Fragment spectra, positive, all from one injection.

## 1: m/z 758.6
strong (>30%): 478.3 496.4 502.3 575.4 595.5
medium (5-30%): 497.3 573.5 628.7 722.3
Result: Ion formula probably C42H81NO8P+. This scan alone may not settle the call. tR 2197 s. CE 35.

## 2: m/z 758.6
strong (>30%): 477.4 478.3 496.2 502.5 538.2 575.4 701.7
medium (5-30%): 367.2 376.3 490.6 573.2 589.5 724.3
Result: Ion formula probably C42H81NO8P+. This scan alone may not settle the call. tR 2199 s. CE 35.

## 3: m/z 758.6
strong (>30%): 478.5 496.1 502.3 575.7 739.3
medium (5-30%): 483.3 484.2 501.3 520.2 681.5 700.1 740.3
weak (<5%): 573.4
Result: Ion formula probably C42H81NO8P+. This scan alone may not settle the call. tR 2200 s. CE 35.

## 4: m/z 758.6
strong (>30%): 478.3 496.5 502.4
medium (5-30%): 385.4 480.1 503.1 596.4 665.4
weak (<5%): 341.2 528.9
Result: Ion formula probably C42H81NO8P+. This scan alone may not settle the call. tR 2202 s. CE 35.

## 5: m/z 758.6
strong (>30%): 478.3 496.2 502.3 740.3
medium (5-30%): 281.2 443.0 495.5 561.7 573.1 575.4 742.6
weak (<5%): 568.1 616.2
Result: Ion formula probably C42H81NO8P+. tR 2206 s. CE 35.

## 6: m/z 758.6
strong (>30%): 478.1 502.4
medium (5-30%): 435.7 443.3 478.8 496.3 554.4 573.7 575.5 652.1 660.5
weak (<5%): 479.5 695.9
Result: Ion formula probably C42H81NO8P+. tR 2215 s. CE 35.

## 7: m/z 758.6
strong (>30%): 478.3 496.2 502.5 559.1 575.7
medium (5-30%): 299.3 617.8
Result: Ion formula probably C42H81NO8P+. tR 2231 s. CE 35.

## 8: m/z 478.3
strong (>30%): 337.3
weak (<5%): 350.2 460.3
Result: Ion formula probably C23H45NO7P+. tR 2237 s. CE 35.

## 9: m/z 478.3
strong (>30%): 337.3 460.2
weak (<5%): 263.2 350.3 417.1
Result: Ion formula probably C23H45NO7P+. This scan alone may not settle the call. tR 2263 s. CE 35.

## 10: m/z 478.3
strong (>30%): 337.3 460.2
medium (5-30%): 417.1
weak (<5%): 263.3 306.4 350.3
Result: Ion formula probably C23H45NO7P+. This scan alone may not settle the call. tR 2264 s. CE 35.

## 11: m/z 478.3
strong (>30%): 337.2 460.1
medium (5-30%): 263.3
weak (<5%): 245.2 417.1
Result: Ion formula probably C23H45NO7P+. This scan alone may not settle the call. tR 2266 s. CE 35.

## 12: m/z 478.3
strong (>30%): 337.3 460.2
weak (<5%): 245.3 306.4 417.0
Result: Ion formula probably C23H45NO7P+. tR 2267 s. CE 35.

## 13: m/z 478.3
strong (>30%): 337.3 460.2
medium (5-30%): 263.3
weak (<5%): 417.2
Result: Ion formula probably C23H45NO7P+. This scan alone may not settle the call. tR 2271 s. CE 35.

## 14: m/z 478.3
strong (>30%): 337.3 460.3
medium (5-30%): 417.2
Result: Ion formula probably C23H45NO7P+. This scan alone may not settle the call. tR 2272 s. CE 35.

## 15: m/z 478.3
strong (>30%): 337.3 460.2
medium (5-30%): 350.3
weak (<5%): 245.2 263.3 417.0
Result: Ion formula probably C23H45NO7P+. This scan alone may not settle the call. tR 2274 s. CE 35.

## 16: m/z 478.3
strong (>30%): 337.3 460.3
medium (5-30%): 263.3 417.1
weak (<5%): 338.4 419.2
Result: Ion formula probably C23H45NO7P+. This scan alone may not settle the call. tR 2276 s. CE 35.

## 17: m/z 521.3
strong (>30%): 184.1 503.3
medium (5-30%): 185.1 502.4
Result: A weak lead: LPC 18:2, C26H50NO7P, [M+H]+. What was isolated is the M+1 isotope of that ion. tR 2326 s. CE 35.

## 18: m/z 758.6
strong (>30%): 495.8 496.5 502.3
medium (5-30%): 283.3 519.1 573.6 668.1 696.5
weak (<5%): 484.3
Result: Ion formula probably C42H81NO8P+. This scan alone may not settle the call. tR 2327 s. CE 35.

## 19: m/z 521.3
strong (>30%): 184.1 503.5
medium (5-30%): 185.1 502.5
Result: Ion formula probably C26H51NO7P+. What was isolated is the M+1 isotope of that ion. tR 2327 s. CE 35.

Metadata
The study covers: Solanum lycopersicum, Solanum peruvianum, Solanum pennellii, Solanum galapagense
MS platform: LTQ-FT (Thermo Fisher Scientific)
Sample metadata: tissue: fruit; cultivar: LA3858; organism: Solanum peruvianum
Data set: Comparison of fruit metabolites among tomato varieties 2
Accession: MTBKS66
